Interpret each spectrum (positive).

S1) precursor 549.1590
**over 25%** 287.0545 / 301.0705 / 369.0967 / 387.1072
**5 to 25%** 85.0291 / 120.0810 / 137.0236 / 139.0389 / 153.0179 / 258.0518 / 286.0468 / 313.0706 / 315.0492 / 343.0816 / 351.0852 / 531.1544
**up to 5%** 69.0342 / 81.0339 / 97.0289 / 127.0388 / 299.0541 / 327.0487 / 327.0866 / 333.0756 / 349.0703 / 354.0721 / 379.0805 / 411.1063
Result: Best ion formula, uncertain: C26H29O13+. CE 27.5.
Peak assignments: 85.0291 = C4H5O2+; 97.0289 = C5H5O2+; 137.0236 = C7H5O3+; 139.0389 = C7H7O3+; 153.0179 = C7H5O4+; 258.0518 = C14H10O5+•; 286.0468 = C15H10O6+•; 287.0545 = C15H11O6+; 301.0705 = C16H13O6+; 313.0706 = C17H13O6+; 315.0492 = C16H11O7+; 327.0866 = C18H15O6+; 343.0816 = C18H15O7+; 369.0967 = C20H17O7+ loss of C6H12O6; 387.1072 = C20H19O8+ loss of C6H10O5

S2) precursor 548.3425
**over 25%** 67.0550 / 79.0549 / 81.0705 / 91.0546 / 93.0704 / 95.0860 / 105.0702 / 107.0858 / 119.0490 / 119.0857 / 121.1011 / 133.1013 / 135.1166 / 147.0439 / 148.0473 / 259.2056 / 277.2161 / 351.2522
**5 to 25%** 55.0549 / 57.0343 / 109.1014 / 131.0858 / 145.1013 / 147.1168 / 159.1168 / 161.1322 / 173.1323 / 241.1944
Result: Tentatively the lipid MGMG 18:3;O (C27H46O10, [M+NH4]+). CE 27.5.
Peak assignments: 55.0549 = C4H7+; 57.0343 = C3H5O+; 67.0550 = C5H7+; 79.0549 = C6H7+; 81.0705 = C6H9+; 91.0546 = C7H7+; 93.0704 = C7H9+; 95.0860 = C7H11+; 105.0702 = C8H9+; 107.0858 = C8H11+; 109.1014 = C8H13+; 119.0490 = C8H7O+; 119.0857 = C9H11+; 121.1011 = C9H13+; 131.0858 = C10H11+; 133.1013 = C10H13+; 135.1166 = C10H15+; 145.1013 = C11H13+; 147.0439 = C9H7O2+; 147.1168 = C11H15+; 159.1168 = C12H15+; 161.1322 = C12H17+; 173.1323 = C13H17+; 241.1944 = C18H25+; 259.2056 = C18H27O+; 277.2161 = C18H29O2+; 351.2522 = C21H35O4+ loss of C6H15NO6

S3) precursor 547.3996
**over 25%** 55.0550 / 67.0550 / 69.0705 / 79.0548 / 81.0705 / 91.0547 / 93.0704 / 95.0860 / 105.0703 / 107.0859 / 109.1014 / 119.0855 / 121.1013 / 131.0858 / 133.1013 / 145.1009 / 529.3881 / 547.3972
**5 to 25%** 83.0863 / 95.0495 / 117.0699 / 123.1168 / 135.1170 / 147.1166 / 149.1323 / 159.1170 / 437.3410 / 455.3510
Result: Best ion formula, uncertain: C33H55O6+. CE 27.5.
Peak assignments: 55.0550 = C4H7+; 67.0550 = C5H7+; 69.0705 = C5H9+; 79.0548 = C6H7+; 81.0705 = C6H9+; 83.0863 = C6H11+; 91.0547 = C7H7+; 93.0704 = C7H9+; 95.0495 = C6H7O+; 95.0860 = C7H11+; 105.0703 = C8H9+; 107.0859 = C8H11+; 109.1014 = C8H13+; 117.0699 = C9H9+; 119.0855 = C9H11+; 121.1013 = C9H13+; 123.1168 = C9H15+; 131.0858 = C10H11+; 133.1013 = C10H13+; 135.1170 = C10H15+; 145.1009 = C11H13+; 147.1166 = C11H15+; 149.1323 = C11H17+; 159.1170 = C12H15+; 437.3410 = C30H45O2+ loss of C3H10O4; 455.3510 = C30H47O3+ loss of C3H8O3; 529.3881 = C33H53O5+ loss of H2O; 547.3972 = C33H55O6+ precursor

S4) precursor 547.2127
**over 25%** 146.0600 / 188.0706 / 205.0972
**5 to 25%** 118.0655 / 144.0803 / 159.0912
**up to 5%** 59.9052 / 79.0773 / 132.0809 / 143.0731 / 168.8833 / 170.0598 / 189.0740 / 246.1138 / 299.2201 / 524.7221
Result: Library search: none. Formula: undetermined. Fragments with one fitting formula: 159.0912 C10H11N2+, 118.0655 C8H8N+. CE 27.5.

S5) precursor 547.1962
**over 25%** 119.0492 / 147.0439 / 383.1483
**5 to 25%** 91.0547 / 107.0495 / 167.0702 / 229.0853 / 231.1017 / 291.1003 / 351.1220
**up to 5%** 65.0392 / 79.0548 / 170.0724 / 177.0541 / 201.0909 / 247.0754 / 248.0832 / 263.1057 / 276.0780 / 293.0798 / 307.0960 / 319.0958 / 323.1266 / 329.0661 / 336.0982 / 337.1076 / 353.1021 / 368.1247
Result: Ion C31H31O9+, likely [M+H]+ of C31H30O9; structure open. CE 27.5.
Peak assignments: 79.0548 = C6H7+; 91.0547 = C7H7+; 107.0495 = C7H7O+; 119.0492 = C8H7O+; 147.0439 = C9H7O2+; 167.0702 = C9H11O3+; 229.0853 = C14H13O3+; 231.1017 = C14H15O3+; 351.1220 = C21H19O5+ loss of C10H12O4; 383.1483 = C22H23O6+ loss of C9H8O3

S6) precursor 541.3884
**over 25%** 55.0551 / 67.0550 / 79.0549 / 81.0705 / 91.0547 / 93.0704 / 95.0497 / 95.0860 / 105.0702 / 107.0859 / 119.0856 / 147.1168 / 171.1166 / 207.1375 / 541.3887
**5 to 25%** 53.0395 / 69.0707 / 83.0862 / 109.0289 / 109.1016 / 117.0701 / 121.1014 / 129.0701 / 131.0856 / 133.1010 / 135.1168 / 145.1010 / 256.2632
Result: Best ion formula, uncertain: C34H53O5+. CE 27.5.
Peak assignments: 53.0395 = C4H5+; 55.0551 = C4H7+; 67.0550 = C5H7+; 69.0707 = C5H9+; 79.0549 = C6H7+; 81.0705 = C6H9+; 83.0862 = C6H11+; 91.0547 = C7H7+; 93.0704 = C7H9+; 95.0497 = C6H7O+; 95.0860 = C7H11+; 105.0702 = C8H9+; 107.0859 = C8H11+; 109.0289 = C6H5O2+; 109.1016 = C8H13+; 117.0701 = C9H9+; 119.0856 = C9H11+; 121.1014 = C9H13+; 129.0701 = C10H9+; 131.0856 = C10H11+; 133.1010 = C10H13+; 135.1168 = C10H15+; 145.1010 = C11H13+; 147.1168 = C11H15+; 171.1166 = C13H15+; 207.1375 = C13H19O2+; 541.3887 = C34H53O5+ precursor

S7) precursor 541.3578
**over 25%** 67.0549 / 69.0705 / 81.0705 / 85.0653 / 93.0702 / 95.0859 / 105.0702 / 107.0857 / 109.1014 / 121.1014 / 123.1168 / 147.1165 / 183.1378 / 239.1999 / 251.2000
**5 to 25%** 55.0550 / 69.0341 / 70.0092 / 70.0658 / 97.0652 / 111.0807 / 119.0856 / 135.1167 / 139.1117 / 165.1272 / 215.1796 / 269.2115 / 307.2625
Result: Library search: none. Formula: undetermined. Fragments with one fitting formula: 165.1272 C11H17O+, 147.1165 C11H15+, 139.1117 C9H15O+, 135.1167 C10H15+, 123.1168 C9H15+, 121.1014 C9H13+, 119.0856 C9H11+, 111.0807 C7H11O+, 109.1014 C8H13+, 107.0857 C8H11+, 105.0702 C8H9+, 97.0652 C6H9O+, 95.0859 C7H11+, 93.0702 C7H9+, 85.0653 C5H9O+. CE 27.5.

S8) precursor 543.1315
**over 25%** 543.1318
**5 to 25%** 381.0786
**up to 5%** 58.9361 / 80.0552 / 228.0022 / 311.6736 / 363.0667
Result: Best ion formula, uncertain: C21H28NaO15+. CE 27.5.
Peak assignments: 381.0786 = C15H18NaO10+ loss of C6H10O5; 543.1318 = C21H28NaO15+ precursor

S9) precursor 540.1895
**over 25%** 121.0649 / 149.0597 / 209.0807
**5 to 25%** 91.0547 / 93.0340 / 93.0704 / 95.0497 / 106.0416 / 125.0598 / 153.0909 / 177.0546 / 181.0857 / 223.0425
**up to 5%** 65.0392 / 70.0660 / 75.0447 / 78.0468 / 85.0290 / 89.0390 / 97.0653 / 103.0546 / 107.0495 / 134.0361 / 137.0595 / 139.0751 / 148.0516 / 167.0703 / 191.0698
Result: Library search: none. Candidate ion formulas, none certain: C25H34NO10S+ (92% of fragment height); C19H35NNaO15+ (92% of fragment height). Fragments with one fitting formula: 125.0598 C7H9O2+, 121.0649 C8H9O+, 95.0497 C6H7O+, 93.0704 C7H9+, 93.0340 C6H5O+, 91.0547 C7H7+. CE 27.5.

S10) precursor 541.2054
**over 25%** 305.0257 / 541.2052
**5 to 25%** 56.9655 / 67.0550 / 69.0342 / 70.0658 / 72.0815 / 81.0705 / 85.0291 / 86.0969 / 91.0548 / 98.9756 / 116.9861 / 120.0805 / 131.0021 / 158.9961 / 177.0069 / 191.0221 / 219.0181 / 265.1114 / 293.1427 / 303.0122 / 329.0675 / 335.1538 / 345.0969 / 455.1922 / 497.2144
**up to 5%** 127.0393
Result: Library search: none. Formula: undetermined. Fragments with one fitting formula: 127.0393 C6H7O3+, 120.0805 C8H10N+, 91.0548 C7H7+, 86.0969 C5H12N+. Often a marker: 120.0805 (phenylalanine immonium), 91.0548 (benzyl or tropylium), 86.0969 (leucine or isoleucine immonium); isomers are possible. CE 27.5.

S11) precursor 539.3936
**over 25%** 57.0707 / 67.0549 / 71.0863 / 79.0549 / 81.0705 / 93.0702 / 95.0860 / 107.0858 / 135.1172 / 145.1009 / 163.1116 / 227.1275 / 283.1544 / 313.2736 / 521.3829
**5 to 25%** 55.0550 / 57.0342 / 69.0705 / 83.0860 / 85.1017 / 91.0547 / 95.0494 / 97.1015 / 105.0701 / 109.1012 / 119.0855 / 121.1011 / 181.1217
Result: Best ion formula, uncertain: C31H55O7+. CE 27.5.
Peak assignments: 55.0550 = C4H7+; 57.0342 = C3H5O+; 57.0707 = C4H9+; 67.0549 = C5H7+; 69.0705 = C5H9+; 71.0863 = C5H11+; 79.0549 = C6H7+; 81.0705 = C6H9+; 83.0860 = C6H11+; 85.1017 = C6H13+; 91.0547 = C7H7+; 93.0702 = C7H9+; 95.0494 = C6H7O+; 95.0860 = C7H11+; 97.1015 = C7H13+; 105.0701 = C8H9+; 107.0858 = C8H11+; 109.1012 = C8H13+; 119.0855 = C9H11+; 121.1011 = C9H13+; 135.1172 = C10H15+; 145.1009 = C11H13+; 163.1116 = C11H15O+; 181.1217 = C11H17O2+; 227.1275 = C12H19O4+; 283.1544 = C15H23O5+; 313.2736 = C19H37O3+; 521.3829 = C31H53O6+ loss of H2O

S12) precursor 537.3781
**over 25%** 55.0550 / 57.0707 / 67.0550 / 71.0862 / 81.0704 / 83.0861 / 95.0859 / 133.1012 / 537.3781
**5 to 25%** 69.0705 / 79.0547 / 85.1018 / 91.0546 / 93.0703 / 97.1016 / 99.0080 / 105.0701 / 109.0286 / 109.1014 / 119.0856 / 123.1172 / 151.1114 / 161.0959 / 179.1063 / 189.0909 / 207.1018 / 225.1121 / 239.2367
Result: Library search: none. Formula: undetermined. Fragments with one fitting formula: 151.1114 C10H15O+, 133.1012 C10H13+, 123.1172 C9H15+, 119.0856 C9H11+, 109.1014 C8H13+, 109.0286 C6H5O2+, 105.0701 C8H9+, 99.0080 C4H3O3+, 97.1016 C7H13+, 95.0859 C7H11+, 93.0703 C7H9+, 91.0546 C7H7+, 85.1018 C6H13+, 83.0861 C6H11+, 81.0704 C6H9+, 79.0547 C6H7+. Often a marker: 91.0546 (benzyl or tropylium); isomers are possible. CE 27.5.

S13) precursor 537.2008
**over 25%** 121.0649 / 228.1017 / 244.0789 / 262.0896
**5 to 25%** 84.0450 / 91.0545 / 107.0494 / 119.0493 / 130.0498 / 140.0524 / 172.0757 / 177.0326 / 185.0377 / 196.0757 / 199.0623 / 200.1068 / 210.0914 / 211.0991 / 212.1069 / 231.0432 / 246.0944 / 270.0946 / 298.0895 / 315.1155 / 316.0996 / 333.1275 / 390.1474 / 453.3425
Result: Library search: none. Candidate ion formulas, none certain: C24H33N4O8S+ (96% of fragment height). Fragments with one fitting formula: 130.0498 C5H8NO3+, 121.0649 C8H9O+, 107.0494 C7H7O+, 91.0545 C7H7+. CE 27.5.

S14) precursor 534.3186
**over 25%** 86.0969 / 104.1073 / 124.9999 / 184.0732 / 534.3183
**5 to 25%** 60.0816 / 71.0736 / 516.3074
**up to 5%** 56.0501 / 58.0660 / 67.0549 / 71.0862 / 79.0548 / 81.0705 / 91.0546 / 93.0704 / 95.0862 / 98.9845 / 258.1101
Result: Probably PC 18:2, C26H48NO8P, as [M+H]+. CE 27.5.
Peak assignments: 60.0816 = C3H10N+; 86.0969 = C5H12N+; 104.1073 = C5H14NO+; 124.9999 = C2H6O4P+; 184.0732 = C5H15NO4P+; 516.3074 = C26H47NO7P+ loss of H2O; 534.3183 = C26H49NO8P+ precursor

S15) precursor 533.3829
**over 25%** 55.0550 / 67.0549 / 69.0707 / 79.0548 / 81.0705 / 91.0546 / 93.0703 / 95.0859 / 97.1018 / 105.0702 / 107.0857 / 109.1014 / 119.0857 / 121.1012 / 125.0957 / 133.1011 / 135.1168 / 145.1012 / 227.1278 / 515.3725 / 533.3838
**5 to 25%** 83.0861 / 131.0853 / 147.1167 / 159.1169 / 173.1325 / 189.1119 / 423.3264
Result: Ion C32H53O6+, likely [M+H]+ of C32H52O6; structure open. CE 27.5.
Peak assignments: 55.0550 = C4H7+; 67.0549 = C5H7+; 69.0707 = C5H9+; 79.0548 = C6H7+; 81.0705 = C6H9+; 83.0861 = C6H11+; 91.0546 = C7H7+; 93.0703 = C7H9+; 95.0859 = C7H11+; 97.1018 = C7H13+; 105.0702 = C8H9+; 107.0857 = C8H11+; 109.1014 = C8H13+; 119.0857 = C9H11+; 121.1012 = C9H13+; 125.0957 = C8H13O+; 131.0853 = C10H11+; 133.1011 = C10H13+; 135.1168 = C10H15+; 145.1012 = C11H13+; 147.1167 = C11H15+; 159.1169 = C12H15+; 173.1325 = C13H17+; 189.1119 = C9H17O4+; 227.1278 = C12H19O4+; 423.3264 = C29H43O2+ loss of C3H10O4; 515.3725 = C32H51O5+ loss of H2O; 533.3838 = C32H53O6+ precursor

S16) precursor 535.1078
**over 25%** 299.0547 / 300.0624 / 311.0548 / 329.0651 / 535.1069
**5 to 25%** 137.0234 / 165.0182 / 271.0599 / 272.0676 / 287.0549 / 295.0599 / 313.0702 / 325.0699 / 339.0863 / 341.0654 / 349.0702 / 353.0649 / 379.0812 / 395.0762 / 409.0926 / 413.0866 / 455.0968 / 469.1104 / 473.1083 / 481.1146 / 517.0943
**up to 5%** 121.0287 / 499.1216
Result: Tentatively O=C(O)CC(=O)OCC1OC(c2c(O)cc3oc(-c4ccc(O)c(O)c4)cc(=O)c3c2O)C(O)C(O)C1O or a related isomer (C24H22O14, [M+H]+). Likely class: Flavonoids. CE 27.5.
Candidates for C24H22O14 [M+H]+, with the chance of each: O=C(O)CC(=O)OCC1OC(c2c(O)cc3oc(-c4ccc(O)c(O)c4)cc(=O)c3c2O)C(O)C(O)C1O, p=0.27; O=C(O)CC(=O)OCC1OC(c2c(O)cc(O)c3c(=O)cc(-c4ccc(O)c(O)c4)oc23)C(O)C(O)C1O (in silico), p=0.03; other, p=0.70
Peak assignments: 121.0287 = C7H5O2+; 137.0234 = C7H5O3+; 165.0182 = C8H5O4+; 271.0599 = C15H11O5+; 287.0549 = C15H11O6+; 295.0599 = C17H11O5+; 299.0547 = C16H11O6+; 300.0624 = C16H12O6+•; 311.0548 = C17H11O6+; 313.0702 = C17H13O6+; 325.0699 = C18H13O6+; 329.0651 = C17H13O7+; 339.0863 = C19H15O6+ loss of C5H8O8; 341.0654 = C18H13O7+ loss of C6H10O7; 349.0702 = C20H13O6+ loss of C4H10O8; 353.0649 = C19H13O7+ loss of C5H10O7; 379.0812 = C21H15O7+ loss of C3H8O7; 395.0762 = C21H15O8+ loss of C3H8O6; 409.0926 = C22H17O8+ loss of C2H6O6; 413.0866 = C21H17O9+ loss of C3H6O5; 455.0968 = C23H19O10+ loss of CH4O4; 473.1083 = C23H21O11+ loss of CH2O3; 535.1069 = C24H23O14+ precursor

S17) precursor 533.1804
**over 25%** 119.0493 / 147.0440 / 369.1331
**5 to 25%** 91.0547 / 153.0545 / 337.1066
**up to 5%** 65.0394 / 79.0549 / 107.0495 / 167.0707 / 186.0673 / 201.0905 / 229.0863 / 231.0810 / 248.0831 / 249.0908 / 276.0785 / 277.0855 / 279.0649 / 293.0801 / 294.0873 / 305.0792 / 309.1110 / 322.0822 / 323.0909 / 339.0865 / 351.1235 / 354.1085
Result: Ion C30H29O9+, likely [M+H]+ of C30H28O9; structure open. CE 27.5.
Peak assignments: 91.0547 = C7H7+; 119.0493 = C8H7O+; 147.0440 = C9H7O2+; 153.0545 = C8H9O3+; 229.0863 = C14H13O3+; 277.0855 = C18H13O3+; 337.1066 = C20H17O5+ loss of C10H12O4; 369.1331 = C21H21O6+ loss of C9H8O3

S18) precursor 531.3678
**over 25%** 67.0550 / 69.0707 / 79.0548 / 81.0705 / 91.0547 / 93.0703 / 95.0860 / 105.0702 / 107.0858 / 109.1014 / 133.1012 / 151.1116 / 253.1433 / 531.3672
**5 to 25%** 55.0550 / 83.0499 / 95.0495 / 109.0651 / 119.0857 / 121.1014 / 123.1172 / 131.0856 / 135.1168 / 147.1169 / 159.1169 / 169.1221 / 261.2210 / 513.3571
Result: Ion C32H51O6+, likely [M+H]+ of C32H50O6; structure open. CE 27.5.
Peak assignments: 55.0550 = C4H7+; 67.0550 = C5H7+; 69.0707 = C5H9+; 79.0548 = C6H7+; 81.0705 = C6H9+; 83.0499 = C5H7O+; 91.0547 = C7H7+; 93.0703 = C7H9+; 95.0495 = C6H7O+; 95.0860 = C7H11+; 105.0702 = C8H9+; 107.0858 = C8H11+; 109.0651 = C7H9O+; 109.1014 = C8H13+; 119.0857 = C9H11+; 121.1014 = C9H13+; 123.1172 = C9H15+; 131.0856 = C10H11+; 133.1012 = C10H13+; 135.1168 = C10H15+; 147.1169 = C11H15+; 151.1116 = C10H15O+; 159.1169 = C12H15+; 169.1221 = C10H17O2+; 253.1433 = C14H21O4+; 261.2210 = C18H29O+; 513.3571 = C32H49O5+ loss of H2O; 531.3672 = C32H51O6+ precursor

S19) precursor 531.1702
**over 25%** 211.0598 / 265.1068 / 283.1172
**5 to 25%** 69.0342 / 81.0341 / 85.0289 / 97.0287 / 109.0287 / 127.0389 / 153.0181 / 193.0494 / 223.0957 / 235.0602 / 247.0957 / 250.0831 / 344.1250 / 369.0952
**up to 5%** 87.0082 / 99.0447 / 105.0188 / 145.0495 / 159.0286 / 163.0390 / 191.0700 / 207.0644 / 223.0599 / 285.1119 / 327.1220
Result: Best ion formula, uncertain: C23H31O14+. CE 27.5.
Peak assignments: 69.0342 = C4H5O+; 81.0341 = C5H5O+; 85.0289 = C4H5O2+; 87.0082 = C3H3O3+; 97.0287 = C5H5O2+; 99.0447 = C5H7O2+; 109.0287 = C6H5O2+; 127.0389 = C6H7O3+; 145.0495 = C6H9O4+; 153.0181 = C7H5O4+; 163.0390 = C9H7O3+; 191.0700 = C11H11O3+; 193.0494 = C10H9O4+; 211.0598 = C10H11O5+; 223.0957 = C12H15O4+; 235.0602 = C12H11O5+; 247.0957 = C14H15O4+; 265.1068 = C14H17O5+; 283.1172 = C14H19O6+; 344.1250 = C19H20O6+•

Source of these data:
Species named by the depositors: Cyperus rotundus
Instrument: Q Exactive
Project: Reference metabolome of Cyperus rotundus, several tissues, redundant spectra removed
